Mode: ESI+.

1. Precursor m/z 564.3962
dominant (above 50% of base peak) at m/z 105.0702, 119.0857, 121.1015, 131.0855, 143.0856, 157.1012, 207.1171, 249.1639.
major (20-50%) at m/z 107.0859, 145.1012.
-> Small ions: 157.1012 C12H13+, 145.1012 C11H13+, 143.0856 C11H11+, 131.0855 C10H11+, 121.1015 C9H13+, 119.0857 C9H11+, 107.0859 C8H11+, 105.0702 C8H9+. It comes off at 677 s.

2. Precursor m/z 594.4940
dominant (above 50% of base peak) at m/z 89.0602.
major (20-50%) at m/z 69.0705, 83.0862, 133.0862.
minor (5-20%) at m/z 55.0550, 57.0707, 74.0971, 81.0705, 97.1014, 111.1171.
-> [M+NH4]+ of C32H64O8; a weak lead is CCCCCCCCC=CCCCCCCCCOCCOCCOCCOCCOCCOCCOCCO or something close to it. Likely class: Organooxygen compounds. It comes off at 683 s.
Ranked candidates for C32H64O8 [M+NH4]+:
  CCCCCCCCC=CCCCCCCCCOCCOCCOCCOCCOCCOCCOCCO: 0.61
  other: 0.39
Annotated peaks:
  55.0550 C4H7+
  57.0707 C4H9+
  69.0705 C5H9+
  81.0705 C6H9+
  83.0862 C6H11+
  97.1014 C7H13+
  111.1171 C8H15+

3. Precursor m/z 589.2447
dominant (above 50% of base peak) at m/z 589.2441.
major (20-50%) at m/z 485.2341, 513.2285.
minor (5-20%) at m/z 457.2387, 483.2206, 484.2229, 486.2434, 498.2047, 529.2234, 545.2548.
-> Tentative formulas, best first: C29H42NaO9S+ (100% of fragment height). It comes off at 667 s.

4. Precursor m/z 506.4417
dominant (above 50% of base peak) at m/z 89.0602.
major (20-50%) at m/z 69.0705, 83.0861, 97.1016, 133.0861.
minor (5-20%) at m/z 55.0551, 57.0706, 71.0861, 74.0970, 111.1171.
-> [M+NH4]+ of C28H56O6; a weak lead is CCCCCCCCC=CCCCCCCCCOCCOCCOCCOCCOCCO or something close to it. Likely class: Organooxygen compounds. It comes off at 684 s.
Ranked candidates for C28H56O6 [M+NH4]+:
  CCCCCCCCC=CCCCCCCCCOCCOCCOCCOCCOCCO: 0.60
  other: 0.40
Annotated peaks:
  55.0551 C4H7+
  57.0706 C4H9+
  69.0705 C5H9+
  71.0861 C5H11+
  83.0861 C6H11+
  97.1016 C7H13+
  111.1171 C8H15+

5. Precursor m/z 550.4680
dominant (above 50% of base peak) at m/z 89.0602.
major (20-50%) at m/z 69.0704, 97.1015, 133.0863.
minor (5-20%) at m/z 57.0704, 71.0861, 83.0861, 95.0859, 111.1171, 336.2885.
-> [M+NH4]+ of C30H60O7; a weak lead is CCCCCCCCC=CCCCCCCCCOCCOCCOCCOCCOCCOCCO or something close to it. Likely class: Organooxygen compounds. It comes off at 684 s.
Ranked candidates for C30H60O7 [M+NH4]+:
  CCCCCCCCC=CCCCCCCCCOCCOCCOCCOCCOCCOCCO: 0.63
  other: 0.37
Annotated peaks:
  57.0704 C4H9+
  69.0704 C5H9+
  71.0861 C5H11+
  83.0861 C6H11+
  95.0859 C7H11+
  97.1015 C7H13+
  111.1171 C8H15+

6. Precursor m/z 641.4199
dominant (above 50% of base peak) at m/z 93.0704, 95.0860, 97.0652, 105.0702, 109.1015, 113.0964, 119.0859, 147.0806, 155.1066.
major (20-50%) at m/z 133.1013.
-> [M+H]+ of C42H56O5; a weak lead is Crassostreaxanthin A acetate, CC(=O)CC1CC(C)C(C)(CC(=O)C(C)=CC=CC(C)=CC=CC=C(C)C=CC=C(C)C#CC2=C(C)CC(OC(C)=O)CC2(C)C)O1 or something close to it. Likely class: Prenol lipids. It comes off at 676 s.
Ranked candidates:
  Crassostreaxanthin A acetate, CC(=O)CC1CC(C)C(C)(CC(=O)C(C)=CC=CC(C)=CC=CC=C(C)C=CC=C(C)C#CC2=C(C)CC(OC(C)=O)CC2(C)C)O1 as [M+H]+: 0.41
  Fucoxanthin, CC(=O)OC1CC(C)(C)C(=C=CC(C)=CC=CC(C)=CC=CC=C(C)C=CC=C(C)C(=O)CC23OC2(C)CC(O)CC3(C)C)C(C)(O)C1 as [M+H-H2O]+: 0.16
  other: 0.43
Annotated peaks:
  93.0704 C7H9+
  95.0860 C7H11+
  97.0652 C6H9O+
  105.0702 C8H9+
  109.1015 C8H13+
  113.0964 C7H13O+
  119.0859 C9H11+
  133.1013 C10H13+
  147.0806 C10H11O+
  155.1066 C9H15O2+

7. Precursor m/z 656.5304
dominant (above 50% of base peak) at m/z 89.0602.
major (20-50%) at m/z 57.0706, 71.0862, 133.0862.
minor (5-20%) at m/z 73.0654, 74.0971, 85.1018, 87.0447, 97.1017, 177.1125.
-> Likely CCCCCCCCCCCCCCCCOCCOCCOCCOCCOCCOCCOCCOCCOCCO or a close isomer (C34H70O10, [M+NH4]+). Likely class: Organooxygen compounds. It comes off at 679 s.
Ranked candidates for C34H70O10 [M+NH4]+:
  CCCCCCCCCCCCCCCCOCCOCCOCCOCCOCCOCCOCCOCCOCCO: 0.71
  other: 0.29
Annotated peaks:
  57.0706 C4H9+
  71.0862 C5H11+
  73.0654 C4H9O+
  85.1018 C6H13+
  87.0447 C4H7O2+
  97.1017 C7H13+

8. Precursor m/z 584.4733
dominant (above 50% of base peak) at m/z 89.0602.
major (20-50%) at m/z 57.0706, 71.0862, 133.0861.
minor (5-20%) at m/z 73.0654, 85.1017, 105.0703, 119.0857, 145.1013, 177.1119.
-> [M+NH4]+ of C30H62O9; a weak lead is CCCCCCCCCCCCCCOCCOCCOCCOCCOCCOCCOCCOCCO or something close to it. Likely class: Organooxygen compounds. It comes off at 654 s.
Ranked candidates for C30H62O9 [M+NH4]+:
  CCCCCCCCCCCCCCOCCOCCOCCOCCOCCOCCOCCOCCO: 0.56
  other: 0.44
Annotated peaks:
  57.0706 C4H9+
  71.0862 C5H11+
  73.0654 C4H9O+
  85.1017 C6H13+
  89.0602 C4H9O2+
  105.0703 C8H9+
  119.0857 C9H11+
  133.0861 C6H13O3+
  145.1013 C11H13+
  177.1119 C8H17O4+

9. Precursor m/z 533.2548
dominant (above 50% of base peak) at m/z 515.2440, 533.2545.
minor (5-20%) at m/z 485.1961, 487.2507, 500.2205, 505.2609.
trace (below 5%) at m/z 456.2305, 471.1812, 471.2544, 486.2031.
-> C33H33N4O3+; most likely C33H32N4O3 as [M+H]+. No structure assigned. It comes off at 665 s.

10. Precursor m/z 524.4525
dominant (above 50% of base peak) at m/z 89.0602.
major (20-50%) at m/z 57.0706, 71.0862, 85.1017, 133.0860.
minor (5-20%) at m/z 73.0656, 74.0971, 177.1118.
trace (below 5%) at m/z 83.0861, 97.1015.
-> [M+NH4]+ of C28H58O7; a weak lead is CCCCCCCCCCCCCCCCOCCOCCOCCOCCOCCOCCO or something close to it. Likely class: Organooxygen compounds. It comes off at 681 s.
Ranked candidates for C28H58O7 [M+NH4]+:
  CCCCCCCCCCCCCCCCOCCOCCOCCOCCOCCOCCO: 0.67
  other: 0.33
Annotated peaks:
  57.0706 C4H9+
  71.0862 C5H11+
  73.0656 C4H9O+
  85.1017 C6H13+

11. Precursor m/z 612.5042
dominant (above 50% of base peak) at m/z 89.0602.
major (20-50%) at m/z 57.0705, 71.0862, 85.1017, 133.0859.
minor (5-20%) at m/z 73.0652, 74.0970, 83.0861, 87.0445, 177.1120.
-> [M+NH4]+ of C32H66O9; a weak lead is CCCCCCCCCCCCOCCOCCOCCOCCOCCOCCOCCOCCOCCCC or something close to it. Likely class: Organooxygen compounds. It comes off at 680 s.
Ranked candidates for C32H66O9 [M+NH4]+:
  CCCCCCCCCCCCOCCOCCOCCOCCOCCOCCOCCOCCOCCCC: 0.63
  CCCCCCCCCCCCCCCCOCCOCCOCCOCCOCCOCCOCCOCCO: 0.04
  other: 0.33
Annotated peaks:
  57.0705 C4H9+
  71.0862 C5H11+
  73.0652 C4H9O+
  83.0861 C6H11+
  85.1017 C6H13+
  87.0445 C4H7O2+

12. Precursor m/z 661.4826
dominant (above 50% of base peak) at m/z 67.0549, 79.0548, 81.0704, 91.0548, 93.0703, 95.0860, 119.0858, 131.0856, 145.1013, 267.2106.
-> Tentative composition C43H65O5+. It comes off at 685 s.
Annotated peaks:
  67.0549 C5H7+
  79.0548 C6H7+
  81.0704 C6H9+
  91.0548 C7H7+
  93.0703 C7H9+
  95.0860 C7H11+
  119.0858 C9H11+
  131.0856 C10H11+
  145.1013 C11H13+
  267.2106 C20H27+

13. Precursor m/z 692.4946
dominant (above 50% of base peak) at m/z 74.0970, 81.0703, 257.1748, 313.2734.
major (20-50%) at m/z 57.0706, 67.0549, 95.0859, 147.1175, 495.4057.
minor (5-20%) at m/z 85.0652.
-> Tentative composition C34H71NNaO11+. This ion alone may not settle the call. It comes off at 664 s.
Annotated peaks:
  57.0706 C4H9+
  67.0549 C5H7+
  74.0970 C4H12N+
  81.0703 C6H9+
  85.0652 C5H9O+
  95.0859 C7H11+
  147.1175 C11H15+
  257.1748 C14H25O4+

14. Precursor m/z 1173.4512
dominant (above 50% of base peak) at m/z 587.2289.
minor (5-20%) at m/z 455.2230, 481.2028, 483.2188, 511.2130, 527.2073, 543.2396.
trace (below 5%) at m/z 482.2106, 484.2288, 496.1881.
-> Tentative composition C70H61N8O10+. Some main peaks are unassigned, so the spectrum may be mixed. It comes off at 670 s.

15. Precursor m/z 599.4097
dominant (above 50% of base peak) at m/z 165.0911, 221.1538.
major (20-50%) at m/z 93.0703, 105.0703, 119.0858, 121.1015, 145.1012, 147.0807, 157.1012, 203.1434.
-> Tentative composition C40H55O4+. It comes off at 671 s.
Annotated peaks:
  93.0703 C7H9+
  105.0703 C8H9+
  119.0858 C9H11+
  121.1015 C9H13+
  145.1012 C11H13+
  147.0807 C10H11O+
  157.1012 C12H13+
  165.0911 C10H13O2+
  203.1434 C14H19O+
  221.1538 C14H21O2+

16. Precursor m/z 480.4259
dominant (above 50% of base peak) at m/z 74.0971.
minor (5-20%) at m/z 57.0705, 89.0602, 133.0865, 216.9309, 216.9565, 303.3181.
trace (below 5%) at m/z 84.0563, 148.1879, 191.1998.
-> Tentative composition C26H58NO6+. Likely class: Organooxygen compounds. It comes off at 654 s.
Annotated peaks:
  57.0705 C4H9+

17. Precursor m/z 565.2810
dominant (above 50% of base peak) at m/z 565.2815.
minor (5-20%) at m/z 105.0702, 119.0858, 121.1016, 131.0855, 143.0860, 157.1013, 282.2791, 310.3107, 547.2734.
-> Mass differences fit H2O to 547.2734. Small ions: 157.1013 C12H13+, 143.0860 C11H11+, 131.0855 C10H11+, 121.1016 C9H13+, 119.0858 C9H11+, 105.0702 C8H9+. It comes off at 676 s.

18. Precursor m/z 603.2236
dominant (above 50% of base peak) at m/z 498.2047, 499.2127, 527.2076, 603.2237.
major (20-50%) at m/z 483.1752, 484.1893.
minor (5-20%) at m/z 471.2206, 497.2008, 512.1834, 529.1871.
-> Tentative composition C35H31N4O6+. It comes off at 658 s.

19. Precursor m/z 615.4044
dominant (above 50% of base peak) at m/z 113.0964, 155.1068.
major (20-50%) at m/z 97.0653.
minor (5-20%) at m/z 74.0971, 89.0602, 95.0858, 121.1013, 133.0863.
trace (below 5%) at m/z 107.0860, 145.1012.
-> Tentative composition C40H55O5+. It comes off at 655 s.
Annotated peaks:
  95.0858 C7H11+
  97.0653 C6H9O+
  107.0860 C8H11+
  113.0964 C7H13O+
  121.1013 C9H13+
  145.1012 C11H13+
  155.1068 C9H15O2+

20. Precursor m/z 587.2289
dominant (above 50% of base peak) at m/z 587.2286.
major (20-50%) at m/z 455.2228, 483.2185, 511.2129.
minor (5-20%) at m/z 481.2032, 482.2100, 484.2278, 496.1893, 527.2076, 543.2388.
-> C35H31N4O5+; most likely C35H30N4O5 as [M+H]+. No structure assigned. Likely class: Tetrapyrroles and derivatives. It comes off at 669 s.
Ranked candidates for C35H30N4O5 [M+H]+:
  C=CC1=C(C)c2cc3[nH]c(c(C=CC(=O)O)c3C)c3c4nc(cc5[nH]c(cc1n2)c(C)c5C=C)C(C)=C4C(=O)C3C(=O)OC: 0.30
  other: 0.70
Annotated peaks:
  482.2100 C29H28N3O4+
  484.2278 C34H30NO2+
  496.1893 C29H26N3O5+ (loss of C6H5N)
  511.2129 C33H27N4O2+ (loss of C2H4O3)
  587.2286 precursor

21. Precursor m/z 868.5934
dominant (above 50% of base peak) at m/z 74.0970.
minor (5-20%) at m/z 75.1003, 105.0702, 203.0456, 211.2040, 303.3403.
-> Small ions: 105.0702 C8H9+, 74.0970 C4H12N+. It comes off at 686 s.

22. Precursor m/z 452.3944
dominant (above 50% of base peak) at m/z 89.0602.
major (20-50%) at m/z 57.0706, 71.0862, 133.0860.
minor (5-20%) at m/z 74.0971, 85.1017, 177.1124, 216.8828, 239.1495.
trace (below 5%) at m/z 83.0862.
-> [M+NH4]+ of C24H50O6; a weak lead is CCCCCCCCCCCCCCOCCOCCOCCOCCOCCO or something close to it. Likely class: Organooxygen compounds. It comes off at 656 s.
Ranked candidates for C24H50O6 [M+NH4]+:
  CCCCCCCCCCCCCCOCCOCCOCCOCCOCCO: 0.54
  other: 0.46
Annotated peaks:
  57.0706 C4H9+
  71.0862 C5H11+
  85.1017 C6H13+
  239.1495 C10H23O6+

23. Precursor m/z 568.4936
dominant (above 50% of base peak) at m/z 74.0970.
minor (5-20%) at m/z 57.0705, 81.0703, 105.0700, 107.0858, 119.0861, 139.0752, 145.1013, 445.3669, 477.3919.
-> Tentative formulas, best first: C34H66NO5+ (77% of fragment height). Under C34H66NO5+: peaks explained: 145.1013 C11H13+, 139.0752 C8H11O2+, 119.0861 C9H11+, 107.0858 C8H11+, 105.0700 C8H9+, 81.0703 C6H9+, 57.0705 C4H9+. It comes off at 684 s.

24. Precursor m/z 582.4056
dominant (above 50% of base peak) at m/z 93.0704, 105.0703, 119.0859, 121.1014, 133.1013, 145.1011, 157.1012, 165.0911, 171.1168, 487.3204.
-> Small ions: 157.1012 C12H13+, 133.1013 C10H13+, 121.1014 C9H13+, 119.0859 C9H11+, 105.0703 C8H9+, 93.0704 C7H9+. It comes off at 683 s.

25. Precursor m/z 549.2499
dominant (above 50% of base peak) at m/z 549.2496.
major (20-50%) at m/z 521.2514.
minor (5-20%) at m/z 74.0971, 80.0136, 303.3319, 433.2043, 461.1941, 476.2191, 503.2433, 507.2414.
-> Tentative composition C33H33N4O4+. A better scan would help confirm this. It comes off at 673 s.

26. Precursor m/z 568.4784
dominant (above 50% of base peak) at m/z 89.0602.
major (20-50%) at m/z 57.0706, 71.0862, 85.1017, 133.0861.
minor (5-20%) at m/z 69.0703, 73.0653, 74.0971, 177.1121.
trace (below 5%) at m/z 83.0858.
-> [M+NH4]+ of C30H62O8; a weak lead is CCCCCCCCCCCCCCCCOCCOCCOCCOCCOCCOCCOCCO or something close to it. Likely class: Organooxygen compounds. It comes off at 681 s.
Ranked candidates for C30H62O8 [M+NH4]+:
  CCCCCCCCCCCCCCCCOCCOCCOCCOCCOCCOCCOCCO: 0.64
  other: 0.36
Annotated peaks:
  57.0706 C4H9+
  69.0703 C5H9+
  71.0862 C5H11+
  73.0653 C4H9O+
  83.0858 C6H11+
  85.1017 C6H13+

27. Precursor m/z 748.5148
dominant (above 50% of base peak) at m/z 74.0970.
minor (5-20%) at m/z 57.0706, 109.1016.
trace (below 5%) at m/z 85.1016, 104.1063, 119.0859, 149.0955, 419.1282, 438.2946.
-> Tentative composition C46H70NO7+. It comes off at 660 s.
Annotated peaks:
  57.0706 C4H9+
  109.1016 C8H13+
  119.0859 C9H11+

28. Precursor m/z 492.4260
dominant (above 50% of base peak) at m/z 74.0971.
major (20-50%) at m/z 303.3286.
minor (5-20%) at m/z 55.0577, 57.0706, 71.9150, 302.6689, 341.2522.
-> Tentative composition C27H58NO6+. This ion alone may not settle the call. It comes off at 668 s.
Annotated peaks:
  57.0706 C4H9+
  74.0971 C4H12N+

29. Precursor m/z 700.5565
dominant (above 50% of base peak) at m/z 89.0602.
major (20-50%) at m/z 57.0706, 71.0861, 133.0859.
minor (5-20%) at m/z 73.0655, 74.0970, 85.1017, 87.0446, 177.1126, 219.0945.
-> [M+NH4]+ of C36H74O11; a weak lead is CCCCCCCCCCCCCCCCOCCOCCOCCOCCOCCOCCOCCOCCOCCOCCO or something close to it. Likely class: Organooxygen compounds. It comes off at 679 s.
Ranked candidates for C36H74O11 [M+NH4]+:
  CCCCCCCCCCCCCCCCOCCOCCOCCOCCOCCOCCOCCOCCOCCOCCO: 0.50
  other: 0.50
Annotated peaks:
  57.0706 C4H9+
  71.0861 C5H11+
  73.0655 C4H9O+
  85.1017 C6H13+
  87.0446 C4H7O2+
  89.0602 C4H9O2+
  133.0859 C6H13O3+
  177.1126 C8H17O4+

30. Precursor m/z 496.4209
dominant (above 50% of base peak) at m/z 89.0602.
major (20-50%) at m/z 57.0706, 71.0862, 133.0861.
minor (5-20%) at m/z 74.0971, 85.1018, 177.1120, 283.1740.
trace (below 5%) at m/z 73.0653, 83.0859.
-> [M+NH4]+ of C26H54O7; a weak lead is 3,6,9,12,15,18-Hexaoxadotriacontan-1-ol, CCCCCCCCCCCCCCOCCOCCOCCOCCOCCOCCO or something close to it. Likely class: Organooxygen compounds. It comes off at 656 s.
Ranked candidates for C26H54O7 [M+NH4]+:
  3,6,9,12,15,18-Hexaoxadotriacontan-1-ol, CCCCCCCCCCCCCCOCCOCCOCCOCCOCCOCCO: 0.58
  other: 0.42
Annotated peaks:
  57.0706 C4H9+
  71.0862 C5H11+
  73.0653 C4H9O+
  85.1018 C6H13+

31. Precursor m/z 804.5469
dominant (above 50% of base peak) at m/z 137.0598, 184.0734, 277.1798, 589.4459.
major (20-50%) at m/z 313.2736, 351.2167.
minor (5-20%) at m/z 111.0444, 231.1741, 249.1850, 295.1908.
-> Small ions: 111.0444 C6H7O2+. It comes off at 659 s.

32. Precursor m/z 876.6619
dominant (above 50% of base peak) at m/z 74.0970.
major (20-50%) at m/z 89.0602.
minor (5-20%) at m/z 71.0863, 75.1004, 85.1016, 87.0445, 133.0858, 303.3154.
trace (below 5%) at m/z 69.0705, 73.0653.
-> Tentative composition C44H94NO15+. It comes off at 676 s.
Annotated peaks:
  71.0863 C5H11+
  85.1016 C6H13+
  87.0445 C4H7O2+
  89.0602 C4H9O2+
  133.0858 C6H13O3+

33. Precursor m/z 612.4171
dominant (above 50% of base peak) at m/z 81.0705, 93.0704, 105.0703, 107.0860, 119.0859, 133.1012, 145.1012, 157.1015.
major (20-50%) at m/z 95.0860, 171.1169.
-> Small ions: 171.1169 C13H15+, 157.1015 C12H13+, 145.1012 C11H13+, 133.1012 C10H13+, 119.0859 C9H11+, 107.0860 C8H11+, 105.0703 C8H9+, 95.0860 C7H11+, 93.0704 C7H9+, 81.0705 C6H9+. Tentative formulas, best first: C37H59NO4P+ (100% of fragment height). It comes off at 687 s.

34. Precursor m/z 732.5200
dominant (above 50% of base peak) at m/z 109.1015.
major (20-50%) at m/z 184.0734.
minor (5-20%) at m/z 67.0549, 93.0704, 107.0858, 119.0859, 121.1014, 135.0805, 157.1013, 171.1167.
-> Tentative composition C46H70NO6+. It comes off at 656 s.
Annotated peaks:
  67.0549 C5H7+
  93.0704 C7H9+
  107.0858 C8H11+
  109.1015 C8H13+
  119.0859 C9H11+
  121.1014 C9H13+
  135.0805 C9H11O+
  157.1013 C12H13+
  171.1167 C13H15+
  184.0734 C9H12O4+•

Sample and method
Source given for the study: environmental samples
Instrument: Q Exactive HF
Preparation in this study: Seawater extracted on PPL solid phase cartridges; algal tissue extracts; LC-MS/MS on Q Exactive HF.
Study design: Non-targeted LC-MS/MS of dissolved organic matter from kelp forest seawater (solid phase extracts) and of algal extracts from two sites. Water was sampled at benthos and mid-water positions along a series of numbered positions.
Sample metadata: material: algal tissue extract; setting: kelp forest site 1
Dataset: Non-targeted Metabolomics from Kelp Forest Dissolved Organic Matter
